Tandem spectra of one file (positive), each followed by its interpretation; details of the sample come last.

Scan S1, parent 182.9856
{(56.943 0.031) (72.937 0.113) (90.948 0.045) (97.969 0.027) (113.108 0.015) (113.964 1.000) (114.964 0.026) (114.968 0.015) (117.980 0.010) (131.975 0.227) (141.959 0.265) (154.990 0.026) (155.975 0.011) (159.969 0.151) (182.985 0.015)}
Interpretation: Reads as inorganic or metal-containing ion. Eluted at 0.1 min.

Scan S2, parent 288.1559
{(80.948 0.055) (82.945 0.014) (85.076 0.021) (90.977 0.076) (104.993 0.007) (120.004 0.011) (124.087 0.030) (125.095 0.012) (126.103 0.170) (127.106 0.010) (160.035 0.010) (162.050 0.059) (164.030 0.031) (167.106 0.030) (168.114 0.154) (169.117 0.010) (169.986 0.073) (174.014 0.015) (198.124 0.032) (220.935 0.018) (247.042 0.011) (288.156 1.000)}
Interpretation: Neutral losses: C6H10O5 to 126.103, C8H13NO5 to 85.076. Low-mass fragments fit 168.114 C8H14N3O+, 126.103 C6H12N3+, 124.087 C6H10N3+, 85.076 C4H9N2+. Eluted at 0.2 min.

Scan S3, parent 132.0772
{(61.040 0.023) (68.050 0.019) (69.070 0.014) (70.065 0.101) (74.024 0.038) (74.931 0.028) (86.060 0.078) (86.097 0.201) (87.026 0.012) (87.055 0.057) [C3H7N2O+ loss of CH3NO] (87.100 0.011) (90.055 1.000) [C3H8NO2+ loss of CH2N2] (90.903 0.011) (91.058 0.034) (114.066 0.022) (115.051 0.012) (116.071 0.053) (132.077 0.646) [C4H10N3O2+ (precursor)]}
Interpretation: Likely Creatine, CN(CC(=O)O)C(=N)N (C4H9N3O2, [M+H]+). Likely class: Carboxylic acids and derivatives. Eluted at 0.3 min.
Structure candidates for C4H9N3O2 [M+H]+, most likely first: Creatine, CN(CC(=O)O)C(=N)N 0.89 | none of these 0.11

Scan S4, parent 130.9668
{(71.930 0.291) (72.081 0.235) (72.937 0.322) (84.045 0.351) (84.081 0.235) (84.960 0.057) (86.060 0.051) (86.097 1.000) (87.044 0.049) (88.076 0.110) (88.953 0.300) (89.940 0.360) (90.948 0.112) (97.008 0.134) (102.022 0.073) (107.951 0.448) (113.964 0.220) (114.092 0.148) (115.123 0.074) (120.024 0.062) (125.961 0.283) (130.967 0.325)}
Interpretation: Reads as iron adduct ion (FeC2H5NO2+). Eluted at 0.1 min.

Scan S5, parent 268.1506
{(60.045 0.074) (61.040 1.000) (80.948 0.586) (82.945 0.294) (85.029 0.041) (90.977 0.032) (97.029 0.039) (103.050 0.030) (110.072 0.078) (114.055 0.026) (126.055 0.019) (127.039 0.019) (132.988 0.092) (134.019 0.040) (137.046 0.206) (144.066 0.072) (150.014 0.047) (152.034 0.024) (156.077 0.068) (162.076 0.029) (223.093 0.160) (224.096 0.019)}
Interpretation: Neutral losses: C2H7N to 223.093. Low-mass fragments fit 144.066 C6H10NO3+, 60.045 C2H6NO+. Eluted at 0.3 min.

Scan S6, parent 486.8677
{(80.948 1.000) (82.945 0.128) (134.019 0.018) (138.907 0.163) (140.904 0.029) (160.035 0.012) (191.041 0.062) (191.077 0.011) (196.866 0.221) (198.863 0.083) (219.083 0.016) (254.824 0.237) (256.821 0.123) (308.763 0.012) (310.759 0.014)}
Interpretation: Reads as inorganic or metal-containing ion. Eluted at 0.2 min.

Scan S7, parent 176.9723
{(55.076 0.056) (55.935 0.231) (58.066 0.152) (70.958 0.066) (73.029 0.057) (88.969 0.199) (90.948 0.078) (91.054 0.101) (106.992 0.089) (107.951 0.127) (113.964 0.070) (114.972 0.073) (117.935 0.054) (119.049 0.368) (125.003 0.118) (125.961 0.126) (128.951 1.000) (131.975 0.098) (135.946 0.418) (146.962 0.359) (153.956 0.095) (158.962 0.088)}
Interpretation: Reads as inorganic or metal-containing ion. Eluted at 0.1 min.

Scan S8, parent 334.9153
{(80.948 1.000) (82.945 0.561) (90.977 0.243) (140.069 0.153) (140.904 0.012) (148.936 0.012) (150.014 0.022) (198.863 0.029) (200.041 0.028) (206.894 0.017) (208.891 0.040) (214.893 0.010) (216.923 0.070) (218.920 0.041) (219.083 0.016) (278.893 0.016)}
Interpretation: Reads as inorganic or metal-containing ion. Eluted at 0.2 min.

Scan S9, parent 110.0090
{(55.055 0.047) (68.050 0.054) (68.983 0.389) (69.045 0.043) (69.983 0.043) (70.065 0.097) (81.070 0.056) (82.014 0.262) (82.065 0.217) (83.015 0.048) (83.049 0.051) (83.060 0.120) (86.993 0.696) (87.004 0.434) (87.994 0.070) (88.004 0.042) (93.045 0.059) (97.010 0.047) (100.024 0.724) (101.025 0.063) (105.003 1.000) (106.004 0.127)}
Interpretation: Reads as magnesium adduct ion (MgC3H4NO2+). Eluted at 0.1 min.

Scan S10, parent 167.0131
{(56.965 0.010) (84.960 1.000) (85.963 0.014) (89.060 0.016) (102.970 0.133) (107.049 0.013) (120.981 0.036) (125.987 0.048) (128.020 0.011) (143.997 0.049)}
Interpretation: Reads as inorganic or metal-containing ion. Eluted at 0.1 min.

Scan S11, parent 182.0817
{(69.034 0.092) [C4H5O+] (72.937 0.063) (80.948 0.039) (82.945 0.032) (91.054 0.042) [C7H7+ benzyl/tropylium] (99.044 0.031) (113.964 0.575) (119.049 0.200) [C8H7O+ loss of CH5NO2] (123.044 0.369) [C7H7O2+ loss of C2H5NO] (123.081 0.044) [C8H11O+ loss of CHNO2] (125.021 0.041) (131.975 0.118) (136.076 1.000) [C8H10NO+ tyrosine immonium] (137.046 0.139) (137.079 0.058) (141.959 0.133) (147.044 0.165) [C9H7O2+ loss of H2O + NH3] (159.013 0.075) (159.969 0.080) (165.055 0.409) [C9H9O3+ loss of NH3] (166.058 0.051) (182.082 0.082) [C9H12NO3+ (precursor)]}
Interpretation: Likely Tyrosine, NC(Cc1ccc(O)cc1)C(=O)O (C9H11NO3, [M+H]+). Eluted at 0.3 min.
Structure candidates for C9H11NO3 [M+H]+, most likely first: Tyrosine, NC(Cc1ccc(O)cc1)C(=O)O 0.75 | none of these 0.25

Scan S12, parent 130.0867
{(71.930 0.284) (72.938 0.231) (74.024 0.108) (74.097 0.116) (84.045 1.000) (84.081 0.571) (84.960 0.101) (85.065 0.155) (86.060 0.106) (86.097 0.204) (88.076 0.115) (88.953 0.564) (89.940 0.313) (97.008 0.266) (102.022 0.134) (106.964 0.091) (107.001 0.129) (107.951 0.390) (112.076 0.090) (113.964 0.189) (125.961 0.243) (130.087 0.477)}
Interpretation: Likely formula C6H11NO2 ([M+H]+, ion C6H12NO2+). Eluted at 0.1 min.

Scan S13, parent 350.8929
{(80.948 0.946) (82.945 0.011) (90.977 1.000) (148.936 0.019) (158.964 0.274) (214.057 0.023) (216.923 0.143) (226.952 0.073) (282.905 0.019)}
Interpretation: Reads as inorganic or metal-containing ion. Eluted at 0.2 min.

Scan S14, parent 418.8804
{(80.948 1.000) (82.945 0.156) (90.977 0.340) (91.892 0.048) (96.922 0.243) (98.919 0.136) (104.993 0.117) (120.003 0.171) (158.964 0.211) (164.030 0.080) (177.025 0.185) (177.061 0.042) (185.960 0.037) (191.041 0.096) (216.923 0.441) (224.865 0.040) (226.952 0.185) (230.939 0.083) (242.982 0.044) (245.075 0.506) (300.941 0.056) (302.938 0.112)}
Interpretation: Reads as inorganic or metal-containing ion. Eluted at 0.2 min.

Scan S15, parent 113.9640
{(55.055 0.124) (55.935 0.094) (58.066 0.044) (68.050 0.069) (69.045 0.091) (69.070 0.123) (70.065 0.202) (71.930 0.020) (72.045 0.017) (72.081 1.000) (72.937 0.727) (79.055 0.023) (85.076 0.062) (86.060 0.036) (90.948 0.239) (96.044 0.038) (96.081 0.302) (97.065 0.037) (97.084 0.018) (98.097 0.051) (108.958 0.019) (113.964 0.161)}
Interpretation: Reads as iron adduct ion (FeC2H4NO+). This scan alone may not settle the call. Eluted at 0.1 min.

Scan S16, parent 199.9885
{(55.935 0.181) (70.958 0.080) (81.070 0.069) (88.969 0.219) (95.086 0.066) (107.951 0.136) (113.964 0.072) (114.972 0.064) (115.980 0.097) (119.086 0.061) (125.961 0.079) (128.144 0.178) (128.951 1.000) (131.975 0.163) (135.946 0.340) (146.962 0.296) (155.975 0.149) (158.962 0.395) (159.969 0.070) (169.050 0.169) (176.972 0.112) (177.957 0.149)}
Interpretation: Reads as inorganic or metal-containing ion. Eluted at 0.1 min.

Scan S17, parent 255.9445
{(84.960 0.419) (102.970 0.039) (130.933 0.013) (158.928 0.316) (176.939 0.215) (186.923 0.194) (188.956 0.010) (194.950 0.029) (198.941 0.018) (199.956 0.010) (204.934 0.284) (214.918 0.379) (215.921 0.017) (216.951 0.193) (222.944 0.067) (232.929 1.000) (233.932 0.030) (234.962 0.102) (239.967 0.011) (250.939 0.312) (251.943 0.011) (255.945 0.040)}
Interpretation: Reads as inorganic or metal-containing ion. Eluted at 0.2 min.

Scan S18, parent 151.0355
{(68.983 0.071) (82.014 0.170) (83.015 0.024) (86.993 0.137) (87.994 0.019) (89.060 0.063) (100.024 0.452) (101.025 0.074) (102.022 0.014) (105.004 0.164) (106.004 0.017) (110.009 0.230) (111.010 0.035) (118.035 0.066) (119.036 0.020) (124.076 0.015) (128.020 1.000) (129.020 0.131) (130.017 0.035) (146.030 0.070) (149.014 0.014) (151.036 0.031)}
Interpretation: Reads as magnesium adduct ion (MgC5H7N2O2+). Eluted at 0.1 min.

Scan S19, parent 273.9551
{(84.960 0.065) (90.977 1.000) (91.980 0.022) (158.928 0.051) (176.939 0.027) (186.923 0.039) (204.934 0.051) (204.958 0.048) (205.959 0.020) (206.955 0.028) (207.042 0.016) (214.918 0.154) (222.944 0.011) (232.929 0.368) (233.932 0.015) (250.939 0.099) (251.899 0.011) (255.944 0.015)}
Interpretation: Reads as inorganic or metal-containing ion. Eluted at 0.2 min.

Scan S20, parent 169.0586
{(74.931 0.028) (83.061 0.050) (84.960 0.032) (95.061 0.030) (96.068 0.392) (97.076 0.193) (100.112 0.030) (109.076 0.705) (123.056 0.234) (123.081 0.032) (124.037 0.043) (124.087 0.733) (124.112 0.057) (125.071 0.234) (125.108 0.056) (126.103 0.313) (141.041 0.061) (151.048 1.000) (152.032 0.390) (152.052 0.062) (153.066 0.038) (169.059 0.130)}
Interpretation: [M+Na]+ of C5H10N2O3: Glutamine, NC(=O)CCC(N)C(=O)O. Eluted at 0.3 min.

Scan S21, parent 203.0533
{(60.081 0.086) (70.066 0.017) (71.061 0.008) (80.948 0.027) (82.945 0.072) (83.022 0.006) (84.960 0.007) (85.029 0.448) [C4H5O2+] (88.076 0.005) (88.087 0.007) (100.076 0.037) (102.092 0.016) (116.071 0.020) (133.098 0.006) (135.003 0.019) (144.102 0.015) (145.050 0.075) [C6H9O4+ loss of H3NaO2] (158.129 0.007) (169.086 0.005) (172.108 0.007) (203.053 1.000) [C6H12NaO6+ (precursor)]}
Interpretation: Best ion formula, uncertain: C6H12NaO6+. Eluted at 0.3 min.

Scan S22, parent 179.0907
{(58.066 0.118) (60.045 0.109) (62.982 0.166) (69.034 0.395) [C4H5O+] (73.029 0.174) [C3H5O2+] (74.024 0.197) (75.027 0.113) (80.948 0.308) (85.029 1.000) [C4H5O2+ loss of C3H10O3] (97.029 0.258) [C5H5O2+ loss of C2H10O3] (99.044 0.117) [C5H7O2+ loss of C2H8O3] (119.050 0.226) (121.065 0.095) (127.039 0.503) [C6H7O3+ loss of CH8O2] (133.024 0.163) (135.092 0.166) (136.997 0.094) (144.066 0.107) (145.050 0.238) [C6H9O4+ loss of CH6O] (161.052 0.154) (162.076 0.101) (162.998 0.090)}
Interpretation: Best ion formula, uncertain: C7H15O5+. The call may need more than this one scan. Eluted at 0.3 min.
Structure candidates for C7H14O5 [M+H]+, most likely first: 2-ethoxyoxane-3,4,5-triol, CCOC1OCC(O)C(O)C1O 0.11 | none of these 0.89

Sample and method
Species: Homo sapiens
Instrument: Q Exactive
Study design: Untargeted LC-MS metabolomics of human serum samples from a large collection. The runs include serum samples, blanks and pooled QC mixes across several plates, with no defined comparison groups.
Material: serum
Title: U19 T1000 Serum Untargeted Metabolomics
Tags: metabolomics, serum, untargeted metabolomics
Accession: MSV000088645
